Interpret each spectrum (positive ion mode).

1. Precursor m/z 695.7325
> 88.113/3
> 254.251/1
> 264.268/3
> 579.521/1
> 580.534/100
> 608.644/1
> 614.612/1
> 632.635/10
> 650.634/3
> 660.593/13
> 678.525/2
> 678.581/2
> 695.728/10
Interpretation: Reads as inorganic or metal-containing ion. Estimated probability 0.80. RT = 8.9 min

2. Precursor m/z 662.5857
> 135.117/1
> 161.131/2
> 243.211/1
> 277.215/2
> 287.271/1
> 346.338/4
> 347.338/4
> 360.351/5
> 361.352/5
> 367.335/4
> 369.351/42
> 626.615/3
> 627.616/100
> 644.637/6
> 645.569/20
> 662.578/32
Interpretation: Best ion formula, uncertain: C45H76NO2+. This ion alone may not settle the call. Much of the strong signal is not assigned to this ion. RT = 9.0 min

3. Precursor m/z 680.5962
> 88.115/1
> 147.113/2
> 161.132/1
> 203.180/2
> 215.176/2
> 233.223/2
> 243.209/3
> 247.238/2
> 257.224/1
> 259.242/1
> 277.216/2
> 287.267/2
> 313.287/2
> 365.309/2
> 367.334/16 "C27H43+"
> 369.291/2
> 369.350/100 "C27H45+"
> 370.350/1
> 383.330/2
> 495.267/7
> 551.322/4
> 551.338/2
> 607.386/13
> 645.562/35 "C45H73O2+ (loss of H2O + NH3)"
> 645.669/3
> 662.680/5
> 663.449/37
> 680.593/22 "C45H78NO3+ (precursor)"
Interpretation: Best ion formula, uncertain: C45H78NO3+. This ion alone may not settle the call. Estimated probability 0.54. RT = 9.1 min

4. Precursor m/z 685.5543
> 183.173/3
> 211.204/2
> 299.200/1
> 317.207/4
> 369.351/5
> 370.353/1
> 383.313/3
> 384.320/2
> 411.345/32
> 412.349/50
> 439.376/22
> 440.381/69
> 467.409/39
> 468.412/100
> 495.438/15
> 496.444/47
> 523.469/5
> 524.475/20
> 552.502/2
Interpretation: Best ion formula, uncertain: C45H74NaO3+. This ion alone may not settle the call. Much of the strong signal is not assigned to this ion. RT = 9.1 min

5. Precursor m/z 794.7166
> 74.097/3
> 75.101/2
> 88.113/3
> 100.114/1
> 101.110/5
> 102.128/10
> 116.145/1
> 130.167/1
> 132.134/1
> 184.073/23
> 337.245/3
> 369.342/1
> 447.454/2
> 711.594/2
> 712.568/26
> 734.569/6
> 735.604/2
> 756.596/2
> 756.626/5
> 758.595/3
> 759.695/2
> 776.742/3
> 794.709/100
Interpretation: Low-mass fragments fit 102.128 C6H16N+, 88.113 C5H14N+, 74.097 C4H12N+. RT = 9.2 min

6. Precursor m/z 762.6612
> 184.073/6 "C9H12O4+•"
> 263.237/1
> 343.261/1
> 369.352/1
> 463.378/3 "C29H51O4+"
> 465.394/23 "C29H53O4+"
> 467.412/1
> 491.410/12 "C31H55O4+"
> 493.420/1
> 517.429/1
> 519.440/10 "C33H59O4+"
> 545.456/12 "C35H61O4+"
> 547.472/2 "C35H63O4+"
> 573.488/11 "C37H65O4+"
> 575.503/1
> 601.517/4 "C39H69O4+"
> 680.620/35 "C42H82NO5+ (loss of C5H6O)"
> 702.602/2 "C44H80NO5+ (loss of C3H8O)"
> 745.632/4 "C47H85O6+ (loss of NH3)"
> 762.650/100
Interpretation: Best ion formula, uncertain: C47H88NO6+. This scan alone may not settle the call. Estimated probability 0.84. RT = 9.2 min

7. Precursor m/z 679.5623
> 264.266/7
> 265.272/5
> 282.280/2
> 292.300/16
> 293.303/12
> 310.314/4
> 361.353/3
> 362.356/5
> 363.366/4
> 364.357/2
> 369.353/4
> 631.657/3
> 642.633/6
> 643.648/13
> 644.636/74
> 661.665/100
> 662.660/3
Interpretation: Best ion formula, uncertain: C45H75O4+. This ion alone may not settle the call. RT = 9.2 min

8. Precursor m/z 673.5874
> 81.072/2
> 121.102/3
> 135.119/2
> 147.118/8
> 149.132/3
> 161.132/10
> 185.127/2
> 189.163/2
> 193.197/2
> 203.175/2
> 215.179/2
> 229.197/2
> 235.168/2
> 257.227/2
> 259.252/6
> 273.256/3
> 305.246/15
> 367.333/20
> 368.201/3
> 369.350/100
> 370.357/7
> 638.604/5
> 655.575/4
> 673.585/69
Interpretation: Low-mass fragments fit 161.132 C12H17+. Ranked ion formulas (unconfirmed): C42H77N2O4+ (76% of fragment height). RT = 9.4 min

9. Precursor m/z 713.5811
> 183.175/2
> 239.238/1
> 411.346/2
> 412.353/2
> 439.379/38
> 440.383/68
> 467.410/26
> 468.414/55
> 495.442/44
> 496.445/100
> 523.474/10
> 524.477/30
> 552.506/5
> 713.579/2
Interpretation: Best ion formula, uncertain: C47H78NaO3+. This ion alone may not settle the call. Much of the strong signal is not assigned to this ion. RT = 9.4 min

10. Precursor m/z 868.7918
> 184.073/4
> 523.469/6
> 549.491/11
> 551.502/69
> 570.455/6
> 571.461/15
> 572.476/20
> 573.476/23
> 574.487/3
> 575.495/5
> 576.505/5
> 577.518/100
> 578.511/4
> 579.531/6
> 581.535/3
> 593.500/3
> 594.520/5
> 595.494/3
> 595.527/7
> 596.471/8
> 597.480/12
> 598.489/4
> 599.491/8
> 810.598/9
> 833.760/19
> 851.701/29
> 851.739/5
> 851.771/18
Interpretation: Best ion formula, uncertain: C53H106NO7+. RT = 9.5 min

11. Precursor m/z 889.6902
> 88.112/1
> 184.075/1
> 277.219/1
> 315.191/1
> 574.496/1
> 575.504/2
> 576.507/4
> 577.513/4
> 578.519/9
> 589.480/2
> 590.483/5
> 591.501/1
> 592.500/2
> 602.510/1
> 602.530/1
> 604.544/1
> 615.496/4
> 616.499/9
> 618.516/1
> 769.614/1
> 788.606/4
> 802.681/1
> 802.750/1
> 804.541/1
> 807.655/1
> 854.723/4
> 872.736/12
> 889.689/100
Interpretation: Ion formula C55H94NaO7+; adduct and structure open. This ion alone may not settle the call. RT = 9.5 min

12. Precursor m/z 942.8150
> 267.209/3
> 285.219/8
> 287.235/3
> 339.288/2
> 577.509/2
> 579.537/2
> 595.469/5
> 597.477/2
> 603.535/7 "C39H71O4+"
> 605.547/81 "C39H73O4+"
> 615.499/2
> 621.484/2
> 623.501/13
> 625.514/15
> 627.522/2
> 629.543/2
> 629.560/2
> 643.529/3
> 645.491/3
> 645.551/2
> 647.500/3
> 649.506/5 "C39H69O7+"
> 651.530/3
> 780.772/3
> 907.770/100 "C59H103O6+ (loss of H2O + NH3)"
> 924.809/2
> 925.734/4
> 925.772/5
Interpretation: Best ion formula, uncertain: C59H108NO7+. Estimated probability 0.54. RT = 9.6 min

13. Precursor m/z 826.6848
> 161.133/1
> 184.074/2
> 369.356/1
> 501.388/1
> 520.502/1
> 521.448/1
> 525.389/7
> 527.408/10 "C34H55O4+"
> 529.426/6 "C34H57O4+"
> 548.545/1
> 577.510/1
> 599.504/1
> 603.535/33 "C39H71O4+"
> 808.766/1
> 809.662/1
> 809.737/1
> 826.687/100 "C52H92NO6+ (precursor)"
Interpretation: Best ion formula, uncertain: C52H92NO6+. RT = 9.6 min

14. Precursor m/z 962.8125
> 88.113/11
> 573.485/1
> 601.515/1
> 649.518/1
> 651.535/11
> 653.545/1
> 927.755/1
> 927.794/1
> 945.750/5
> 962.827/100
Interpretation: Best ion formula, uncertain: C62H108NO6+. This scan alone may not settle the call. RT = 9.7 min

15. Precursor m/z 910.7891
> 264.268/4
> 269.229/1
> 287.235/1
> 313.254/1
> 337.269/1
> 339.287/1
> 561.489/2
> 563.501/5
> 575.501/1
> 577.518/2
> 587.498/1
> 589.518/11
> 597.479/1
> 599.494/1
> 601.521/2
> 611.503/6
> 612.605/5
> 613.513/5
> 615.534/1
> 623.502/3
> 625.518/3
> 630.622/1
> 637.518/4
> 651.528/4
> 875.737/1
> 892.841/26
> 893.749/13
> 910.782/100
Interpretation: Ion formula C58H104NO6+; adduct and structure open. RT = 10.2 min

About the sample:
Run type: pooled QC
Method: positive mode
Project: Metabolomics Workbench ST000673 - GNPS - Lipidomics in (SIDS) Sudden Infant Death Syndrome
